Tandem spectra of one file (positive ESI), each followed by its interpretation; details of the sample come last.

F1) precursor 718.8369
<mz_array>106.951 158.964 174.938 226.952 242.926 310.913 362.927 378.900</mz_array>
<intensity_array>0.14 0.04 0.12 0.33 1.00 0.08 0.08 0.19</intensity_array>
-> Probably not a sample metabolite as such: salt cluster ion, C10H10O20Na10K+. It comes off at 107 s.

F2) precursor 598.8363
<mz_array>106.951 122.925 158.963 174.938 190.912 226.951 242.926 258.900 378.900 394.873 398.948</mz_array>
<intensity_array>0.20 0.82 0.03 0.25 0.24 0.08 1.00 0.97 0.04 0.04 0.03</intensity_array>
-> Likely inorganic or metal-containing ion. It comes off at 107 s.

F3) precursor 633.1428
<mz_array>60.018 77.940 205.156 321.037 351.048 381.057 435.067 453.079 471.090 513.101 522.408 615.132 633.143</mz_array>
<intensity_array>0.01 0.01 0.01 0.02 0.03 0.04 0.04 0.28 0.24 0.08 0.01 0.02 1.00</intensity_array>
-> Tentatively Lutonarin, O=c1cc(-c2ccc(O)c(O)c2)oc2cc(OC3OC(CO)C(O)C(O)C3O)c(C3OC(CO)C(O)C(O)C3O)c(O)c12 or a related isomer (C27H30O16, [M+Na]+). Likely class: Flavonoids. It comes off at 234 s.
Chance of each structure for C27H30O16 [M+Na]+: 0.20 Lutonarin, O=c1cc(-c2ccc(O)c(O)c2)oc2cc(OC3OC(CO)C(O)C(O)C3O)c(C3OC(CO)C(O)C(O)C3O)c(O)c12; 0.06 Meloside L, O=c1cc(-c2ccc(O)c(O)c2)oc2cc(O)c(C3OC(CO)C(O)C(O)C3OC3OC(CO)C(O)C(O)C3O)c(O)c12; 0.04 2''-O-Galactopyranosylorientin, O=c1cc(-c2ccc(O)c(O)c2)oc2c(C3OC(CO)C(O)C(O)C3OC3OC(CO)C(O)C(O)C3O)c(O)cc(O)c12; 0.70 not listed
Fragment ions: 205.156 C12H22NaO+; 321.037 C16H10NaO6+; 351.048 C17H12NaO7+; 381.057 C18H14NaO8+; 435.067 C21H16NaO9+; 453.079 C21H18NaO10+; 471.090 C21H20NaO11+; 513.101 C23H22NaO12+; 615.132 C27H28NaO15+; 633.143 C27H30NaO16+ precursor

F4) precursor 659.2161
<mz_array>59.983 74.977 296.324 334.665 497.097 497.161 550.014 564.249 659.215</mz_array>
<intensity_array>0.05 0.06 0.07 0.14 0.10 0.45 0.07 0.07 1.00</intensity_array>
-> Ion formula probably C27H40NaO17+. Another ion of the same compound would help confirm this. It comes off at 205 s.

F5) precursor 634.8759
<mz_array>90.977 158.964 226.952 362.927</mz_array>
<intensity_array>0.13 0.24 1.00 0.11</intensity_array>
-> Likely inorganic or metal-containing ion. It comes off at 106 s.

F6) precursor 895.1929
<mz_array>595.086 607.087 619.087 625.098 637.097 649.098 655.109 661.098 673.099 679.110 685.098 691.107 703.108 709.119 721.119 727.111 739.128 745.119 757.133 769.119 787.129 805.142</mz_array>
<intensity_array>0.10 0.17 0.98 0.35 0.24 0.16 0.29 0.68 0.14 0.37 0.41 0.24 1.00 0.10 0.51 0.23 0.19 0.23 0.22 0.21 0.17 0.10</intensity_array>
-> Ion C42H39O22+, likely [M+H]+ of C42H38O22; structure open. It comes off at 235 s.

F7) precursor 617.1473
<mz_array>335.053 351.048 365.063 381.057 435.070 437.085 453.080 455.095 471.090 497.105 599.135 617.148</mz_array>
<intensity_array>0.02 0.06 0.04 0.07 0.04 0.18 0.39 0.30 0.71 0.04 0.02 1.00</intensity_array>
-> Likely 2''-O-rhamnosylisoorietin, CC1OC(OC2C(c3c(O)cc4oc(-c5ccc(O)c(O)c5)cc(=O)c4c3O)OC(CO)C(O)C2O)C(O)C(O)C1O or a close isomer (C27H30O15, [M+Na]+). It comes off at 240 s.
Chance of each structure for C27H30O15 [M+Na]+: 0.26 2''-O-rhamnosylisoorietin, CC1OC(OC2C(c3c(O)cc4oc(-c5ccc(O)c(O)c5)cc(=O)c4c3O)OC(CO)C(O)C2O)C(O)C(O)C1O; 0.06 Orientin 2''-O-rhamnoside, CC1OC(OC2C(c3c(O)cc(O)c4c(=O)cc(-c5ccc(O)c(O)c5)oc34)OC(CO)C(O)C2O)C(O)C(O)C1O; 0.03 CC1OC(OC2C(c3c(O)cc(O)c4c(=O)c(O)c(-c5ccc(O)cc5)oc34)OC(CO)C(O)C2O)C(O)C(O)C1O; 0.65 not listed
Fragment ions: 351.048 C17H12NaO7+; 365.063 C18H14NaO7+; 381.057 C18H14NaO8+; 435.070 C21H16NaO9+; 437.085 C21H18NaO9+; 453.080 C21H18NaO10+; 455.095 C21H20NaO10+; 471.090 C21H20NaO11+; 497.105 C23H22NaO11+; 617.148 C27H30NaO15+ precursor

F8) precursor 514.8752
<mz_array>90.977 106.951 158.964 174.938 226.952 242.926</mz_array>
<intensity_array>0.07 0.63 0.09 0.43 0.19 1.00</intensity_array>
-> Likely inorganic or metal-containing ion. It comes off at 107 s.

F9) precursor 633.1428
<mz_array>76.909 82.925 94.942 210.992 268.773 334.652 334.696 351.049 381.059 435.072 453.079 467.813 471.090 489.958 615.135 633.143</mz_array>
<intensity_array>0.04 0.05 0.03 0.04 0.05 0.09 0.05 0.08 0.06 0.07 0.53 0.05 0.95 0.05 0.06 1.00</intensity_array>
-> Tentatively Lutonarin, O=c1cc(-c2ccc(O)c(O)c2)oc2cc(OC3OC(CO)C(O)C(O)C3O)c(C3OC(CO)C(O)C(O)C3O)c(O)c12 or a related isomer (C27H30O16, [M+Na]+). Likely class: Flavonoids. It comes off at 204 s.
Chance of each structure for C27H30O16 [M+Na]+: 0.19 Lutonarin, O=c1cc(-c2ccc(O)c(O)c2)oc2cc(OC3OC(CO)C(O)C(O)C3O)c(C3OC(CO)C(O)C(O)C3O)c(O)c12; 0.06 Meloside L, O=c1cc(-c2ccc(O)c(O)c2)oc2cc(O)c(C3OC(CO)C(O)C(O)C3OC3OC(CO)C(O)C(O)C3O)c(O)c12; 0.04 2''-O-Galactopyranosylorientin, O=c1cc(-c2ccc(O)c(O)c2)oc2c(C3OC(CO)C(O)C(O)C3OC3OC(CO)C(O)C(O)C3O)c(O)cc(O)c12; 0.71 not listed
Fragment ions: 453.079 C21H18NaO10+; 471.090 C21H20NaO11+; 615.135 C27H28NaO15+; 633.143 C27H30NaO16+ precursor

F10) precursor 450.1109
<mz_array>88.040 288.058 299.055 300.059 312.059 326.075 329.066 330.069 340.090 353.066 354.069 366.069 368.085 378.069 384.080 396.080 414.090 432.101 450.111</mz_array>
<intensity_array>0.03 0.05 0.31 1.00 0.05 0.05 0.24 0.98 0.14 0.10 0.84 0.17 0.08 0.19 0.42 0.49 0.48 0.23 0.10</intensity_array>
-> Losses from the precursor: H2O to 432.101, 2 H2O to 414.090, 3 H2O to 396.080. Tentative formulas, best first: C21H21N3NaO5S+ (score 0.10, explains 100%). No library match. It comes off at 238 s.

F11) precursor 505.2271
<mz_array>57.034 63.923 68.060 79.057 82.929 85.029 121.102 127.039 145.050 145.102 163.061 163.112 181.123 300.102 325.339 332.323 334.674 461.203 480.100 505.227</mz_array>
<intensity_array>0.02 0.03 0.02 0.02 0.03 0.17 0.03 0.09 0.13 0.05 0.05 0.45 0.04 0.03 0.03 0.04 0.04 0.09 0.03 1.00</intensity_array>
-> Ion C23H37O12+, likely [M+H]+ of C23H36O12; structure open. It comes off at 222 s.
Fragment ions: 57.034 C3H5O+; 85.029 C4H5O2+; 121.102 C9H13+; 127.039 C6H7O3+; 145.050 C6H9O4+; 145.102 C11H13+; 163.061 C6H11O5+; 163.112 C11H15O+; 181.123 C11H17O2+; 461.203 C21H33O11+; 505.227 C23H37O12+ precursor

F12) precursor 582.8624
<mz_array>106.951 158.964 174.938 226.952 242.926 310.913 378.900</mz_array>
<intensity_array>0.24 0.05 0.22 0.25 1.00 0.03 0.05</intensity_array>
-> Likely inorganic or metal-containing ion. It comes off at 106 s.

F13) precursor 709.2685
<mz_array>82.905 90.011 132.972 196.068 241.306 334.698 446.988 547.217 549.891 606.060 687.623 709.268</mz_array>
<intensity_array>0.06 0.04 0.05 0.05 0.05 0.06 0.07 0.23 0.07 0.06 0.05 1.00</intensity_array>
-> Likely Secoisolariciresinol diglucoside, COc1cc(CC(COC2OC(CO)C(O)C(O)C2O)C(COC2OC(CO)C(O)C(O)C2O)Cc2ccc(O)c(OC)c2)ccc1O or a close isomer (C32H46O16, [M+Na]+). It comes off at 120 s.

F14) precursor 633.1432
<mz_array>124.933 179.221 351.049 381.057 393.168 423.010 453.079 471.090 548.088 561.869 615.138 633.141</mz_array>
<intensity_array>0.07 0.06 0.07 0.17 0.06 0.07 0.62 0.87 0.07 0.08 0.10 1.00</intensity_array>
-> Tentatively Lutonarin, O=c1cc(-c2ccc(O)c(O)c2)oc2cc(OC3OC(CO)C(O)C(O)C3O)c(C3OC(CO)C(O)C(O)C3O)c(O)c12 or a related isomer (C27H30O16, [M+Na]+). Likely class: Flavonoids. It comes off at 121 s.
Chance of each structure for C27H30O16 [M+Na]+: 0.19 Lutonarin, O=c1cc(-c2ccc(O)c(O)c2)oc2cc(OC3OC(CO)C(O)C(O)C3O)c(C3OC(CO)C(O)C(O)C3O)c(O)c12; 0.06 Meloside L, O=c1cc(-c2ccc(O)c(O)c2)oc2cc(O)c(C3OC(CO)C(O)C(O)C3OC3OC(CO)C(O)C(O)C3O)c(O)c12; 0.04 2''-O-Galactopyranosylorientin, O=c1cc(-c2ccc(O)c(O)c2)oc2c(C3OC(CO)C(O)C(O)C3OC3OC(CO)C(O)C(O)C3O)c(O)cc(O)c12; 0.71 not listed
Fragment ions: 381.057 C18H14NaO8+; 453.079 C21H18NaO10+; 471.090 C21H20NaO11+; 633.141 C27H30NaO16+ precursor

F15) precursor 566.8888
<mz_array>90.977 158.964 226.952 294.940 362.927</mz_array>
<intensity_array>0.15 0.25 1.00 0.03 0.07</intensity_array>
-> Likely inorganic or metal-containing ion. It comes off at 106 s.

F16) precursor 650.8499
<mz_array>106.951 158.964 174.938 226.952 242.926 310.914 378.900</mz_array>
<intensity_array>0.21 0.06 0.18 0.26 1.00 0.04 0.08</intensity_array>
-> Likely inorganic or metal-containing ion. It comes off at 107 s.

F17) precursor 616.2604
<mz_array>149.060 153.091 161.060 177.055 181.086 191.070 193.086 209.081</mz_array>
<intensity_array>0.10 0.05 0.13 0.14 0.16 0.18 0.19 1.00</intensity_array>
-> Tentatively COc1cc(C=CCO)cc(OC)c1OC(CO)C(O)c1cc(OC)c(OC2OC(CO)C(O)C(O)C2O)c(OC)c1 or a related isomer (C28H38O14, [M+NH4]+). Likely class: Lignan glycosides. It comes off at 248 s.
Chance of each structure for C28H38O14 [M+NH4]+: 0.11 COc1cc(C=CCO)cc(OC)c1OC(CO)C(O)c1cc(OC)c(OC2OC(CO)C(O)C(O)C2O)c(OC)c1; 0.09 COc1cc(C(O)C(COC2OC(CO)C(O)C(O)C2O)Oc2c(OC)cc(C=CCO)cc2OC)cc(OC)c1O; 0.04 COc1cc(C(O)C(CO)Oc2c(OC)cc(C=CCOC3OC(CO)C(O)C(O)C3O)cc2OC)cc(OC)c1O; 0.03 COc1cc(C(O)C(COC2C(O)OC(CO)C(O)C2O)Oc2c(OC)cc(C=CCO)cc2OC)cc(OC)c1O; 0.73 not listed
Fragment ions: 149.060 C9H9O2+; 153.091 C9H13O2+; 161.060 C10H9O2+; 177.055 C10H9O3+; 181.086 C10H13O3+; 191.070 C11H11O3+; 193.086 C11H13O3+; 209.081 C11H13O4+

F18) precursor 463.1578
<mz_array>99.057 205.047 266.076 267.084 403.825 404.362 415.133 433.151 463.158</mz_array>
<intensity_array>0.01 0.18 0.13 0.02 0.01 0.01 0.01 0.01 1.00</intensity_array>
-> Tentatively COc1cc(C(O)C(CO)Oc2c(OC)cc(C(O)C(O)CO)cc2OC)ccc1O (C21H28O10, [M+Na]+). It comes off at 213 s.
Chance of each structure for C21H28O10 [M+Na]+: 0.61 COc1cc(C(O)C(CO)Oc2c(OC)cc(C(O)C(O)CO)cc2OC)ccc1O; 0.39 not listed
Fragment ions: 205.047 C9H10NaO4+; 266.076 C11H15NaO6+•; 267.084 C11H16NaO6+; 463.158 C21H28NaO10+ precursor

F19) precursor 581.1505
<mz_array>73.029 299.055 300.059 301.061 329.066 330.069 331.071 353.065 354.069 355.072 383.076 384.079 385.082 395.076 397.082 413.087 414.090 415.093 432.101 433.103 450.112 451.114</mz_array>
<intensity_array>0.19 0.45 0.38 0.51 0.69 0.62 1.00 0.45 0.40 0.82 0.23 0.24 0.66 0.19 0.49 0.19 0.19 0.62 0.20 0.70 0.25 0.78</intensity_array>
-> Composition C26H29O15+; not identified further. It comes off at 238 s.

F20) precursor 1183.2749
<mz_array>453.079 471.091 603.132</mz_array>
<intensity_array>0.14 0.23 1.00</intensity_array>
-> Composition C52H56NaO30+; not identified further. Some main peaks are unassigned, so the spectrum may be mixed. It comes off at 237 s.

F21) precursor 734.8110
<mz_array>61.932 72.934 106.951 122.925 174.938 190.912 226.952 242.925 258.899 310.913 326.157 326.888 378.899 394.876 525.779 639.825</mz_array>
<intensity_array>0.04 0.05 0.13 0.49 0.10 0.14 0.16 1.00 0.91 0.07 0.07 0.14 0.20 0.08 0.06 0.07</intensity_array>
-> Probably not a sample metabolite as such: salt cluster ion, C10O10F15Na4K2+. It comes off at 107 s.

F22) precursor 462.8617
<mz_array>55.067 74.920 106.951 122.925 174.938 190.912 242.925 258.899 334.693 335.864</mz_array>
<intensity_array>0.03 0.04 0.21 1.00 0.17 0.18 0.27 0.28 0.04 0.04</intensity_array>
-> Likely inorganic or metal-containing ion. It comes off at 107 s.

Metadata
Species: Phlox paniculata
Instrument: Orbitrap Fusion
Study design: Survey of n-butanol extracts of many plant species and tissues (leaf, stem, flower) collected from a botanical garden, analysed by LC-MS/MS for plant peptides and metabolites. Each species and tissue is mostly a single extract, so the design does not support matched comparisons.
Setting: botanical garden, adult live plants
Material: leaf
Project: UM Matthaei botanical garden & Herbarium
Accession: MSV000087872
